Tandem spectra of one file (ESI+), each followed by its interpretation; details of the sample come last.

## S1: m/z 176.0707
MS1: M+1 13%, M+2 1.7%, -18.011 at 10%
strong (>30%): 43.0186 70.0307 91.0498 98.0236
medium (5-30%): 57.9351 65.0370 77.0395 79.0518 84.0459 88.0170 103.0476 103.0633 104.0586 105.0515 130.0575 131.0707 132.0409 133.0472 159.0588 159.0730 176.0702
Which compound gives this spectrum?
Composition C10H10NO2+; not identified further. Possibly formed in the source. Much of the strong signal is not assigned to this ion. RT = 2.2 min

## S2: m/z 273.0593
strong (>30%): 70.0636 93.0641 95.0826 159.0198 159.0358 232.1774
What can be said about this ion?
Composition C10H10N4NaO4+; not identified further. This ion alone may not settle the call. Much of the strong signal is not assigned to this ion. RT = 2.2 min

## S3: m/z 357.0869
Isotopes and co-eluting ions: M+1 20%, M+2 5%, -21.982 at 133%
strong (>30%): 182.0287 198.0514 [C10H9NNaO2+]
medium (5-30%): 45.0296 70.0612 72.0798 [C4H10N+] 89.0603 170.0569 [C9H9NNaO+] 179.0794 [C7H12N2NaO2+] 181.0688 [C10H13OS+] 213.1404 [C14H17N2+] 237.1131 [C13H17O4+] 239.0624 240.0629 251.1037 254.1121 262.0196 263.0077 [C9H8N2NaO4S+ loss of C7H10] 263.0282 276.0995 [C16H15NNaO2+ loss of H3NO2S] 284.2186 284.2400 314.3438
What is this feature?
[M+Na]+ of C16H18N2O4S; a weak lead is Penicillin G, CC1(C)SC2C(NC(=O)Cc3ccccc3)C(=O)N2C1C(=O)O or something close to it. RT = 2.2 min.
Structure candidates for C16H18N2O4S [M+Na]+, most likely first: Penicillin G, CC1(C)SC2C(NC(=O)Cc3ccccc3)C(=O)N2C1C(=O)O: 0.56; something else: 0.44

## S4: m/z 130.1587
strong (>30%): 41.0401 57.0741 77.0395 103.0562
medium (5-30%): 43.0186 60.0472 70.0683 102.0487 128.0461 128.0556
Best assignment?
Tentative composition C8H20N+. Much of the strong signal is not assigned to this ion. The spectrum may be mixed. RT = 2.2 min

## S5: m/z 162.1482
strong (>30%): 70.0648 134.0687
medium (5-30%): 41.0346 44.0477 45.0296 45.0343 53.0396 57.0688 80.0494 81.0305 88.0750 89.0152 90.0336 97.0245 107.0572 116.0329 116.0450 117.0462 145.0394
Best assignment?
Tentative composition C8H20NO2+. Much of the strong signal is not assigned to this ion. The spectrum may be mixed. RT = 2.2 min

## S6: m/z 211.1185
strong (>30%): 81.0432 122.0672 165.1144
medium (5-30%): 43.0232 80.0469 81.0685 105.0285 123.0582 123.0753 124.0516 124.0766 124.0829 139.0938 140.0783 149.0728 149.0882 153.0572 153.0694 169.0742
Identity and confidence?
Tentative composition C9H15N4O2+. The call may need more than this one scan. Much of the strong signal is not assigned to this ion. RT = 2.2 min

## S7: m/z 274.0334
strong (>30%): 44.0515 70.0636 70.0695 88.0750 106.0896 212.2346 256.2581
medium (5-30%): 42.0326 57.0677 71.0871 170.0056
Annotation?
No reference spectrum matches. No confident formula. Small ions: 88.0750 C4H10NO+, 70.0636 C4H8N+, 42.0326 C2H4N+. The spectrum may be mixed. RT = 2.2 min

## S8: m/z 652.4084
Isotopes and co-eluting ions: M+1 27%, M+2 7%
strong (>30%): 89.0603 [C4H9O2+] 133.0861 [C6H13O3+] 177.1216 221.1475 635.3787 [C28H59O15+ loss of NH3]
medium (5-30%): 45.0343 [C2H5O+] 87.0442 [C4H7O2+] 131.0674 131.0771 175.0927 184.0611 [C8H10NO4+] 185.0920 219.1189 221.1328 [C17H17+] 265.1680 286.2882 286.3096 [C18H40NO+] 309.1904 [C14H29O7+] 353.2271 [C27H29+] 397.2344 441.2587 459.2799 [C20H43O11+]
Annotation?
Tentative composition C28H62NO15+. Class: Organooxygen compounds. RT = 2.2 min

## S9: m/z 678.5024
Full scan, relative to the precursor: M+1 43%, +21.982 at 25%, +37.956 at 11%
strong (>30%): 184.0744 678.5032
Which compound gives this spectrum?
Likely the lipid PC 28:0 (C36H72NO8P, [M+H]+). This scan alone may not settle the call. RT = 2.2 min

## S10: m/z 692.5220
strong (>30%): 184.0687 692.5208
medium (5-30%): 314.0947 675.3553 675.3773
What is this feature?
Composition C37H75NO8P+; not identified further. Much of the strong signal is not assigned to this ion. RT = 2.2 min

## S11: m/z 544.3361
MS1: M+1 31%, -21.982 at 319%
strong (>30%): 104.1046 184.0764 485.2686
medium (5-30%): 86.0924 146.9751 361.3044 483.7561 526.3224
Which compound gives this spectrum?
Tentative composition C26H52NNaO7P+. This scan alone may not settle the call. RT = 2.2 min

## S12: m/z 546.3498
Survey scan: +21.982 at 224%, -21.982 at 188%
strong (>30%): 104.1074 [C5H14NO+] 184.0726 487.2673 487.2890 546.3422
medium (5-30%): 89.0603 318.1548 528.3036 528.3489
Identity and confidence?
Likely the lipid LPC 18:0 (C26H54NO7P, [M+Na]+). This scan alone may not settle the call. RT = 2.2 min

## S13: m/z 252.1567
strong (>30%): 70.0260 [CH5NNaO+] 111.0441 [C6H7O2+] 120.0773 [C6H11NNa+] 135.0827 137.0365 137.0513 138.0435 138.0501 146.0821 [C6H12NO3+]
What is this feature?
Tentative composition C12H23NNaO3+. This ion alone may not settle the call. RT = 2.2 min

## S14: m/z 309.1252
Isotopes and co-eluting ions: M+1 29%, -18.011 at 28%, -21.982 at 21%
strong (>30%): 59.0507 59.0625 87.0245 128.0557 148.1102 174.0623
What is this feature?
Tentative composition C15H21N2O3S+. Much of the strong signal is not assigned to this ion. RT = 2.2 min

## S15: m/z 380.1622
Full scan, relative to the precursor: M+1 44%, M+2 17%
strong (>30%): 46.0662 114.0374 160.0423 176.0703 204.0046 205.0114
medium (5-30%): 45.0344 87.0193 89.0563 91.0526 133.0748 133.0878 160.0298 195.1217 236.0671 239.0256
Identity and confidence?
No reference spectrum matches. Candidate ion formulas, none certain: C18H26N3O4S+, score 0.32. Small ions: 46.0662 C2H8N+, 45.0344 C2H5O+. RT = 2.2 min

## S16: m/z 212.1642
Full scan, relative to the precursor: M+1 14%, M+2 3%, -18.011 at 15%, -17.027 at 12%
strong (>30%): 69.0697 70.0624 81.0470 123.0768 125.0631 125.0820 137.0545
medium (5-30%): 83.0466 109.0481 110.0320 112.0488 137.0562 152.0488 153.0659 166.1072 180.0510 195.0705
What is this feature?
Tentative composition C12H22NO2+. This ion alone may not settle the call. Much of the strong signal is not assigned to this ion. RT = 2.2 min

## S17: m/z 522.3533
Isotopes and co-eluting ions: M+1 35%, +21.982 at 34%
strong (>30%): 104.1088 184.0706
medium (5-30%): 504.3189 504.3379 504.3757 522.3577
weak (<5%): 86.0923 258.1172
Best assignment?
Composition C26H53NO7P+; not identified further. This scan alone may not settle the call. RT = 2.2 min

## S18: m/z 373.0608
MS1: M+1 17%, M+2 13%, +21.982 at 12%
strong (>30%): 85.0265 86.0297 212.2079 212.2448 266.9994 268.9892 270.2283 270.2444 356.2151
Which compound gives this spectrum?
Composition C16H18KN2O4S+; not identified further. This ion alone may not settle the call. Much of the strong signal is not assigned to this ion. RT = 2.2 min

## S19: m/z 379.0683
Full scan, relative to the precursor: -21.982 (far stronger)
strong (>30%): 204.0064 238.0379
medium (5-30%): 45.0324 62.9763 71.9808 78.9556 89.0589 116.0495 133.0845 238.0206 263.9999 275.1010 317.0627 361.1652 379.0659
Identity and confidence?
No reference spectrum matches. Candidate ion formulas, none certain: C13H16N4NaO6S+, score 0.09. Small ions: 116.0495 C8H6N+, 89.0589 C4H9O2+, 45.0324 C2H5O+. RT = 2.2 min

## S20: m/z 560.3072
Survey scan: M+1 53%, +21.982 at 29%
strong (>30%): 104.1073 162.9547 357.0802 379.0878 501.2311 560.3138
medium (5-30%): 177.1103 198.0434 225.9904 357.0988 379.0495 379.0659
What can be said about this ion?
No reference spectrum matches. No confident formula. Neutral losses: C3H9N to 501.2311. Small ions: 104.1073 C5H14NO+. RT = 2.2 min

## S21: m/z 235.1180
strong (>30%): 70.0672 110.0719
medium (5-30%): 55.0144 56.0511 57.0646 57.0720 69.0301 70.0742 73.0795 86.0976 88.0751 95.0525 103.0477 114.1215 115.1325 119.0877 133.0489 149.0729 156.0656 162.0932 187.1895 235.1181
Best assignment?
[M+H]+ of C11H14N4O2; best candidate, uncertain: Cyclo(his-pro), O=C1C(Cc2cnc[nH]2)N=C(O)C2CCCN12. Much of the strong signal is not assigned to this ion. The spectrum may be mixed. RT = 2.3 min

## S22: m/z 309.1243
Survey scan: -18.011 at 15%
strong (>30%): 59.0604 [C2H7N2+] 86.0064 [C3H4NS+] 128.0478 136.0759 [C8H10NO+] 174.0493 174.0623 206.1033
Best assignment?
[M+H]+ of C15H20N2O3S; best candidate, uncertain: benzylpenilloic acid, CC1(C)SC(CNC(=O)Cc2ccccc2)NC1C(=O)O. This scan alone may not settle the call. RT = 2.3 min.
Structure candidates for C15H20N2O3S [M+H]+, most likely first: benzylpenilloic acid, CC1(C)SC(CNC(=O)Cc2ccccc2)NC1C(=O)O: 0.62; something else: 0.38

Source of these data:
Species: Homo sapiens
MS platform: ABI Sciex 6600 TripleTOF
Study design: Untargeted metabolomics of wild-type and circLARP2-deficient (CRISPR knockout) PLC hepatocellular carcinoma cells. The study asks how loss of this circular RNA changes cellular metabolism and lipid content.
Genotype: circLARP2 knockout
Material: Cultured cells
Strain: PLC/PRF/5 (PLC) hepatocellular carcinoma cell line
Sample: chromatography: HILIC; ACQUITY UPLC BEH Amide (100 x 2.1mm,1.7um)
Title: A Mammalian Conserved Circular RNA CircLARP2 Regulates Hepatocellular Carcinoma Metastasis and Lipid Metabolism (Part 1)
